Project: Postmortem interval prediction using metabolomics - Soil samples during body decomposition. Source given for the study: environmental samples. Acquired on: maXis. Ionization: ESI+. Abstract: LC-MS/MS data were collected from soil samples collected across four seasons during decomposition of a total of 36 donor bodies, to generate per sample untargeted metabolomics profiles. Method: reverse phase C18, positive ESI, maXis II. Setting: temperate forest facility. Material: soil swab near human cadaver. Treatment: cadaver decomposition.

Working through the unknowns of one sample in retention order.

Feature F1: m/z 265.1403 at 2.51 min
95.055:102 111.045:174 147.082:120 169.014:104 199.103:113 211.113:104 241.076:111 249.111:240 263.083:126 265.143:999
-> Ion formula probably C15H21O4+. This scan alone may not settle the call.

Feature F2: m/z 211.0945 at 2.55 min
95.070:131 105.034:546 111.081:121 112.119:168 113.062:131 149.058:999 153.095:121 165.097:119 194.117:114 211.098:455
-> [M+H]+ of C11H14O4, probably 2-(2-Hydroxyethoxy)ethyl benzoate, O=C(OCCOCCO)c1ccccc1. This scan alone may not settle the call.
Structure candidates for C11H14O4 [M+H]+, most likely first: 2-(2-Hydroxyethoxy)ethyl benzoate, O=C(OCCOCCO)c1ccccc1, p=0.76 | something else, p=0.24
Assigned peaks: 105.034 C7H5O+ benzoyl | 111.081 C7H11O+ | 149.058 C9H9O2+ (*CCOC(=O)c1ccccc1) | 211.098 C11H15O4+ precursor

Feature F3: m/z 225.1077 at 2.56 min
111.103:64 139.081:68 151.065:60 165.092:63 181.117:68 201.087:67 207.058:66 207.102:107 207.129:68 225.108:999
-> Precursor loses CO2 to 181.117. Formula: undetermined. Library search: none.

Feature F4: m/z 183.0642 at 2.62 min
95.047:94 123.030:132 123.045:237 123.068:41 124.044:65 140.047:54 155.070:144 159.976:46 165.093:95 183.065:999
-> Tentatively Syringaldehyde, COc1cc(C=O)cc(OC)c1O or a related isomer (C9H10O4, [M+H]+).

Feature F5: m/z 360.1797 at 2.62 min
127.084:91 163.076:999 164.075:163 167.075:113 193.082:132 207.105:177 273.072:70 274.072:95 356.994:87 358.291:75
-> Likely formula C20H25NO5 ([M+H]+, ion C20H26NO5+).
Structure candidates for C20H22O5 [M+NH4]+, most likely first: Di(propylene glycol) dibenzoate, CC(COCC(C)OC(=O)c1ccccc1)OC(=O)c1ccccc1, p=0.13 | something else, p=0.87
Assigned peaks: 163.076 C10H11O2+ | 273.072 C15H13O5+ | 274.072 C14H12NO5+

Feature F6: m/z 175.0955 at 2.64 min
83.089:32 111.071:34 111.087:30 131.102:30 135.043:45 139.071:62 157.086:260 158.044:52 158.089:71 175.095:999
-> The ion is C8H15O4+. This scan alone may not settle the call.

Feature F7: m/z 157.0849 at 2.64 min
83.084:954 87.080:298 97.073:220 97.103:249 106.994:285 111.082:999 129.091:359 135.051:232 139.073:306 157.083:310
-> Likely formula C8H12O3 ([M+H]+, ion C8H13O3+).
Structure candidates for C8H12O3 [M+H]+, most likely first: 3,3,5-trimethyloxane-2,6-dione, CC1CC(C)(C)C(=O)OC1=O, p=0.10 | something else, p=0.90
Assigned peaks: 83.084 C6H11+ | 87.080 C5H11O+ | 111.082 C7H11O+ | 129.091 C7H13O2+

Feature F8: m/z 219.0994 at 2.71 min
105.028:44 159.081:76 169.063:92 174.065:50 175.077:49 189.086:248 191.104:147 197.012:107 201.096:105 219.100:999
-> The ion is C13H15O3+. This scan alone may not settle the call.

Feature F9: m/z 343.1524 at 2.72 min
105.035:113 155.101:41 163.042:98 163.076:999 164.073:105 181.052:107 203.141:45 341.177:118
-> [M+H]+ of C20H22O5; best candidate, uncertain: Di(propylene glycol) dibenzoate, CC(COCC(C)OC(=O)c1ccccc1)OC(=O)c1ccccc1.
Structure candidates for C20H22O5 [M+H]+, most likely first: Di(propylene glycol) dibenzoate, CC(COCC(C)OC(=O)c1ccccc1)OC(=O)c1ccccc1, p=0.58 | 2-(2-benzoyloxypropoxy)propyl benzoate, CC(COC(=O)c1ccccc1)OCC(C)OC(=O)c1ccccc1, p=0.04 | something else, p=0.38
Assigned peaks: 105.035 C7H5O+ | 163.076 C10H11O2+ | 203.141 C14H19O+

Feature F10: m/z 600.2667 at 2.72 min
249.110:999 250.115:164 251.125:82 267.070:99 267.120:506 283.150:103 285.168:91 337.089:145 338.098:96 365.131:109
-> Likely Lyoniresinol 9'-glucoside, COc1cc(C2c3c(cc(OC)c(O)c3OC)CC(CO)C2COC2OC(CO)C(O)C(O)C2O)cc(OC)c1O or a close isomer (C28H38O13, [M+NH4]+).
Structure candidates for C28H38O13 [M+NH4]+, most likely first: Lyoniresinol 9'-glucoside, COc1cc(C2c3c(cc(OC)c(O)c3OC)CC(CO)C2COC2OC(CO)C(O)C(O)C2O)cc(OC)c1O, p=0.77 | Lyoniresinol 9-glucoside, COc1cc(C2c3c(cc(OC)c(O)c3OC)CC(COC3OC(CO)C(O)C(O)C3O)C2CO)cc(OC)c1O, p=0.09 | something else, p=0.14
Assigned peaks: 249.110 C14H17O4+ | 251.125 C14H19O4+ | 267.070 C9H15O9+ | 283.150 C22H19+ | 285.168 C15H25O5+ | 337.089 C16H17O8+

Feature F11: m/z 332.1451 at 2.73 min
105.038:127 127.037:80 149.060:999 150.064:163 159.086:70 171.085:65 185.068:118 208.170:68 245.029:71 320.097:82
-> Ion formula probably C18H22NO5+. This scan alone may not settle the call.
Assigned peaks: 149.060 C9H9O2+

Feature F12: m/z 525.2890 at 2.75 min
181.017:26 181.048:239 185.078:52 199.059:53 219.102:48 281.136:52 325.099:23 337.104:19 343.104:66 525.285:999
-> [M+Na]+ of C22H46O12; best candidate, uncertain: undecaethylene glycol, OCCOCCOCCOCCOCCOCCOCCOCCOCCOCCOCCO. Another ion of the same compound would help confirm this.
Assigned peaks: 185.078 C7H14NaO4+ | 219.102 C13H15O3+ | 525.285 C22H46NaO12+ precursor

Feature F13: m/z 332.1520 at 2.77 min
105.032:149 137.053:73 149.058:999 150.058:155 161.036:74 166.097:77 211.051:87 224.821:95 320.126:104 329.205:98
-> Ion formula probably C18H22NO5+. This scan alone may not settle the call.
Assigned peaks: 149.058 C9H9O2+

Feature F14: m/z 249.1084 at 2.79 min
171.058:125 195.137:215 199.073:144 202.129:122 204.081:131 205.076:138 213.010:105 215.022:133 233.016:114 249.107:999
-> Formula: undetermined. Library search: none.

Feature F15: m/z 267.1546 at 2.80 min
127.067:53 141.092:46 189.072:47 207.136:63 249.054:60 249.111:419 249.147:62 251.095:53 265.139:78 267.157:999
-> Ion formula probably C13H24NaO4+. This scan alone may not settle the call.

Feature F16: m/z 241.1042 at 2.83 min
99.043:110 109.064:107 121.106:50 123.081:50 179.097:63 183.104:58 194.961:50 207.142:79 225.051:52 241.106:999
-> The ion is C10H18NaO5+. Another ion of the same compound would help confirm this.

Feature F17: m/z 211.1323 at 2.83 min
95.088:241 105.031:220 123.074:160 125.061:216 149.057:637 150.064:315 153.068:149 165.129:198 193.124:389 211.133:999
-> Ion formula probably C12H19O3+.

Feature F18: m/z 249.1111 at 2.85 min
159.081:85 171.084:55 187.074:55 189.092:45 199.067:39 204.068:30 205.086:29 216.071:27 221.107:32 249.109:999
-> Ion formula probably C14H17O4+.

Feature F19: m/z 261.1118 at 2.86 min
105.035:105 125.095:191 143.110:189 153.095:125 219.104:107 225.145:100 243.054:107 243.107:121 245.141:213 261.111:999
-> The ion is C13H18NaO4+. Another ion of the same compound would help confirm this.

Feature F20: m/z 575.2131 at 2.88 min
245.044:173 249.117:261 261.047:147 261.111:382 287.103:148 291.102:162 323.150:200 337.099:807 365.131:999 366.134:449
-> Ion formula probably C27H36NaO12+. This scan alone may not settle the call.
Assigned peaks: 261.047 C6H13O11+

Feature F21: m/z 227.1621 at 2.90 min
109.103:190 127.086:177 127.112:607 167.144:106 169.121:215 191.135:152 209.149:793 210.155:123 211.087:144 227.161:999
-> The ion is C13H23O3+. This scan alone may not settle the call.

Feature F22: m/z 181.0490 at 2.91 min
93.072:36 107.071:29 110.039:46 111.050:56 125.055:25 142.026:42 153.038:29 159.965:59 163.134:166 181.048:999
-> The ion is C9H9O4+. This scan alone may not settle the call.

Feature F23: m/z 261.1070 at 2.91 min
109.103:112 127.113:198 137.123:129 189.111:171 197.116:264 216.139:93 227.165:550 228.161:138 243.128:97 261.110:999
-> Ion formula probably C13H18NaO4+. Another ion of the same compound would help confirm this.

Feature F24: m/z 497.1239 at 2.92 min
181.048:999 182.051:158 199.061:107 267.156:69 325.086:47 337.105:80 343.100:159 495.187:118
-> Likely formula C22H24O13 ([M+H]+, ion C22H25O13+). Likely class: Tannins.
Structure candidates for C22H24O13 [M+H]+, most likely first: COc1cc(C(=O)OCC2OC(Oc3ccc(O)c(C(=O)O)c3)C(O)C(O)C2O)cc(OC)c1O, p=0.24 | something else, p=0.76
Assigned peaks: 181.048 C9H9O4+ | 199.061 C9H11O5+ | 337.105 C20H17O5+ | 343.100 C15H19O9+

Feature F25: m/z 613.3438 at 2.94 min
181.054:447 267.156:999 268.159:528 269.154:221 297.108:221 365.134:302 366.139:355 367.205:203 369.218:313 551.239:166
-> Ion formula probably C26H54NaO14+. Another ion of the same compound would help confirm this.

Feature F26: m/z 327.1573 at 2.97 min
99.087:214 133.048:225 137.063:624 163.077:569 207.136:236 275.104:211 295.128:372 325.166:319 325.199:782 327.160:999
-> Ion formula probably C20H23O4+. This scan alone may not settle the call. Much of the strong signal is not assigned to this ion.

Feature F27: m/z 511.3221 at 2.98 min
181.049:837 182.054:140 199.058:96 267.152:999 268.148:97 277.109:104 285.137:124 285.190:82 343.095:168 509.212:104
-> The ion is C26H48NaO8+. This scan alone may not settle the call. Much of the strong signal is not assigned to this ion.

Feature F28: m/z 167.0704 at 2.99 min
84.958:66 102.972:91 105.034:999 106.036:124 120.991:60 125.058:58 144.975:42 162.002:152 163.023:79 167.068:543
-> [M+H]+ of C9H10O3; best candidate, uncertain: 2-Hydroxyethyl benzoate, O=C(OCCO)c1ccccc1. This scan alone may not settle the call.
Structure candidates for C9H10O3 [M+H]+, most likely first: 2-Hydroxyethyl benzoate, O=C(OCCO)c1ccccc1, p=0.61 | 2-phenyl-1,3-dioxolan-2-ol, OC1(c2ccccc2)OCCO1, p=0.03 | something else, p=0.36
Assigned peaks: 105.034 C7H5O+ | 125.058 C7H9O2+ | 167.068 C9H11O3+ precursor

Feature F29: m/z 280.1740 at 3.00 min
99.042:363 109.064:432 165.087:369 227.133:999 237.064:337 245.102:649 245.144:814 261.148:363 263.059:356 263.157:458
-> Ion formula probably C12H26NO6+. Another ion of the same compound would help confirm this. Much of the strong signal is not assigned to this ion.

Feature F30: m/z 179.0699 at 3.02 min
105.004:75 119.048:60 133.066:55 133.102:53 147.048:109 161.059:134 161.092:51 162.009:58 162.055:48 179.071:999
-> Likely formula C10H10O3 ([M+H]+, ion C10H11O3+).
